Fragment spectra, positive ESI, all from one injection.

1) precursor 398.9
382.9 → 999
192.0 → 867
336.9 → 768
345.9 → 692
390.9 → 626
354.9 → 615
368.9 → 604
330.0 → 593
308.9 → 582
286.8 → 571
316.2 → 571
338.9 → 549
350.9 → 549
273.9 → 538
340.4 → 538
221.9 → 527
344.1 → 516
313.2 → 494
Likely inorganic or metal-containing ion. Eluted at 11.7 min.

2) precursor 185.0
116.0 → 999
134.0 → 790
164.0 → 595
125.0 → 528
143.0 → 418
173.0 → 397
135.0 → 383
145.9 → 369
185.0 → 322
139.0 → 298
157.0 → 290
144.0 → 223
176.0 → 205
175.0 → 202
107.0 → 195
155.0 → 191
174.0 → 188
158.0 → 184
Likely inorganic or metal-containing ion. Eluted at 10.9 min.

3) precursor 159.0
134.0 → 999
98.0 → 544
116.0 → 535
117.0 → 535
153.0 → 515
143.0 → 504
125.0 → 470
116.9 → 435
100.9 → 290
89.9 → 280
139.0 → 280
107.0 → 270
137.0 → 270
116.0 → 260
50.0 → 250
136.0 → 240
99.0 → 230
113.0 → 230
Likely inorganic or metal-containing ion. Eluted at 11.6 min.

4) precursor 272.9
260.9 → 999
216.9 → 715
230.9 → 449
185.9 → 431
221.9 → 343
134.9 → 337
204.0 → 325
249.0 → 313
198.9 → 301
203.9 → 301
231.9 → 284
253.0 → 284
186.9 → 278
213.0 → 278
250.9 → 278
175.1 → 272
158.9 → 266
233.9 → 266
Likely inorganic or metal-containing ion. Eluted at 11.9 min.

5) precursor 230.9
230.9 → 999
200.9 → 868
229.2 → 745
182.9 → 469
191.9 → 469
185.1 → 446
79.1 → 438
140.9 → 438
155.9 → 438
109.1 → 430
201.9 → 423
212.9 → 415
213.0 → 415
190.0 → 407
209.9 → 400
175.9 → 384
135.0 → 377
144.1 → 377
Likely inorganic or metal-containing ion. Eluted at 10.8 min.

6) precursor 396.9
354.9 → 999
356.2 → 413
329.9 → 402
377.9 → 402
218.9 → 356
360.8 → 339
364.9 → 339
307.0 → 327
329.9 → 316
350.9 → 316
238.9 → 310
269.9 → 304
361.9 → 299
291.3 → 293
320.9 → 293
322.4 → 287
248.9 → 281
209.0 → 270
Likely inorganic or metal-containing ion. Eluted at 11.7 min.

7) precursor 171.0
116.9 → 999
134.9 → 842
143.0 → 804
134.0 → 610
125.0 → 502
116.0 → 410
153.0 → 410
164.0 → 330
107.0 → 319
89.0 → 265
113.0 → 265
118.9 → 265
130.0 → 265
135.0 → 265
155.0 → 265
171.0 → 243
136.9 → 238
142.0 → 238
Likely inorganic or metal-containing ion. Eluted at 11.0 min.

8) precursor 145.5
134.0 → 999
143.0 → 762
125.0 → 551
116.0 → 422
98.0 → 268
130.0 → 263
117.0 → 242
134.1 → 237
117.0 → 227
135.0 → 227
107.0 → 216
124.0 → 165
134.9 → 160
Likely inorganic or metal-containing ion. Eluted at 12.1 min.

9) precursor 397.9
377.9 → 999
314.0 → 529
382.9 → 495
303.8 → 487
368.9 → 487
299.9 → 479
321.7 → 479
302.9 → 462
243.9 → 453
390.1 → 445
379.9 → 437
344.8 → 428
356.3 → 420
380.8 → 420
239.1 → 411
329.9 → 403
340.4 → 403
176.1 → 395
Likely inorganic or metal-containing ion. Eluted at 10.5 min.

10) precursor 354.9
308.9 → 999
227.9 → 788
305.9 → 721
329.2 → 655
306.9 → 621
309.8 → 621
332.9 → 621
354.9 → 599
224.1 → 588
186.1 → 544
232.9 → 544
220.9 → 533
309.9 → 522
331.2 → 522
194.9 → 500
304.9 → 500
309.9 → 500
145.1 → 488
Likely inorganic or metal-containing ion. Eluted at 12.1 min.

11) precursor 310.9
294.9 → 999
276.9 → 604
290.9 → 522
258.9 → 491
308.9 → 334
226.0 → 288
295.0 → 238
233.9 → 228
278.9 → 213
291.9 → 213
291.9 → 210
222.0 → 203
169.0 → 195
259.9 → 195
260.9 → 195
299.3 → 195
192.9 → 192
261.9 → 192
Likely inorganic or metal-containing ion. Eluted at 11.6 min.

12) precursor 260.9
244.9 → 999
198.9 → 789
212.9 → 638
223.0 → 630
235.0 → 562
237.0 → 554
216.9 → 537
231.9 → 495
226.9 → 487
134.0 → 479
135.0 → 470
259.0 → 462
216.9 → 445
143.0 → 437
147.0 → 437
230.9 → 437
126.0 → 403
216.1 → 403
Likely inorganic or metal-containing ion. Eluted at 10.7 min.

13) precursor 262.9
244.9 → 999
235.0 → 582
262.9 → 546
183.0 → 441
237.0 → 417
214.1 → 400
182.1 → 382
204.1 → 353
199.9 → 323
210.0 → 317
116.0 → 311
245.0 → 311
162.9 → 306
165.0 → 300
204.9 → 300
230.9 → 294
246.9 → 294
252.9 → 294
Likely inorganic or metal-containing ion. Eluted at 10.6 min.

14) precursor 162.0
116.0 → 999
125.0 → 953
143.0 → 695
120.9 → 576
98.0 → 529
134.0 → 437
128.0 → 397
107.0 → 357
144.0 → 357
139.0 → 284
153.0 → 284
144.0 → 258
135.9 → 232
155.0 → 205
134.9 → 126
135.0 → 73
Likely inorganic or metal-containing ion. Eluted at 12.0 min.

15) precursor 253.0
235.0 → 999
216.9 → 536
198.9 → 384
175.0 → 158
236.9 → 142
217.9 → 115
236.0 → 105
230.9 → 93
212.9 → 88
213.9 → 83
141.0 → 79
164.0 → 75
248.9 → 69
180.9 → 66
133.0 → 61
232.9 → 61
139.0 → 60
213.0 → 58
Likely inorganic or metal-containing ion. Eluted at 11.7 min.

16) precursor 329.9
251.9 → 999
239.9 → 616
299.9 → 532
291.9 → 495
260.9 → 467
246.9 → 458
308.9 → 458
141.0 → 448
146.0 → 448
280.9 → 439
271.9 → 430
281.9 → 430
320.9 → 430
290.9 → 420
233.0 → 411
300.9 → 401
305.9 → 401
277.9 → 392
Likely inorganic or metal-containing ion. Eluted at 11.3 min.

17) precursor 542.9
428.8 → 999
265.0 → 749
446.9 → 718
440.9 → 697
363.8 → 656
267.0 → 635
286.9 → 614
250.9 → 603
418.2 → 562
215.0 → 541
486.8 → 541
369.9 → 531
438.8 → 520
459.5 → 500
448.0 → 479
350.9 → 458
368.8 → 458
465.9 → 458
Likely inorganic or metal-containing ion. Eluted at 11.5 min.

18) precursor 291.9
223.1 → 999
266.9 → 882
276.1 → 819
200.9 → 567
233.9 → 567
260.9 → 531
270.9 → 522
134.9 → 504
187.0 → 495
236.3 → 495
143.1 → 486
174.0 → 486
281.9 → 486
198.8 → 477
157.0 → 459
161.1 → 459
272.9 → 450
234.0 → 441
Likely inorganic or metal-containing ion. Eluted at 11.1 min.

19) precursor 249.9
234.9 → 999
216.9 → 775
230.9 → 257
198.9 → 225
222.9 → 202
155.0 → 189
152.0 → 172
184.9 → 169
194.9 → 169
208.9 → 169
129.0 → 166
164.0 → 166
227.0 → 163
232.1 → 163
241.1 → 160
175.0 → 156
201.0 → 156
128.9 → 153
Likely inorganic or metal-containing ion. Eluted at 12.2 min.

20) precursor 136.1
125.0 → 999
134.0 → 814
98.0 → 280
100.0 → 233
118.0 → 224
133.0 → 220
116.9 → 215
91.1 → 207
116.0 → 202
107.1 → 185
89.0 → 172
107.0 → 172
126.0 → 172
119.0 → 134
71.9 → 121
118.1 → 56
Tentative composition C5H6N5+. Eluted at 11.4 min.

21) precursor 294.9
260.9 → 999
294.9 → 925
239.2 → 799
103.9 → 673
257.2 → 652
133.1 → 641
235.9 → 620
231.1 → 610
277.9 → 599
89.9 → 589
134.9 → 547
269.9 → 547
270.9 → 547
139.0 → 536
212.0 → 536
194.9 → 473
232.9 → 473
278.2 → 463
Likely inorganic or metal-containing ion. Eluted at 12.0 min.

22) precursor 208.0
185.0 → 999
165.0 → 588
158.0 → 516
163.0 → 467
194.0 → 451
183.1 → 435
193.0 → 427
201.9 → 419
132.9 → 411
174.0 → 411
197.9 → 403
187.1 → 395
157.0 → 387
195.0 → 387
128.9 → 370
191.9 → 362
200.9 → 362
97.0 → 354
Likely inorganic or metal-containing ion. Eluted at 11.7 min.

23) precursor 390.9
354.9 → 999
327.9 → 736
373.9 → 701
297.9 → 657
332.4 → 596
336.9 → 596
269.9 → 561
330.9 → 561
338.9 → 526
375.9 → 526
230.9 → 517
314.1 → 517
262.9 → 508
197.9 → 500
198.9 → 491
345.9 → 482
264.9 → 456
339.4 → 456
Likely inorganic or metal-containing ion. Eluted at 11.8 min.

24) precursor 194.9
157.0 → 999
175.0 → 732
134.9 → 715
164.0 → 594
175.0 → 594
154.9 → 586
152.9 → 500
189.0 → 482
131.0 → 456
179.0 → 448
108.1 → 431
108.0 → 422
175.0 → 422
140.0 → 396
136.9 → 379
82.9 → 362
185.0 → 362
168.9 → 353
Likely inorganic or metal-containing ion. Eluted at 10.6 min.

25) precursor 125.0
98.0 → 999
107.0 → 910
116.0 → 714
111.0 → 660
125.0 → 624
Likely inorganic or metal-containing ion. Eluted at 11.0 min.

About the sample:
Instrument: maXis
Study design: Mass spectrometry of mouse samples from a maternal immune stimulation model of autism. Samples cover feces, intestine, cecum, brain and serum, plus plant feed and control runs.
Material: plant feed
Run type: medium control
Dose: 8 mg per 100 uL
Project: Autism MIA mouse model 20140808
Repository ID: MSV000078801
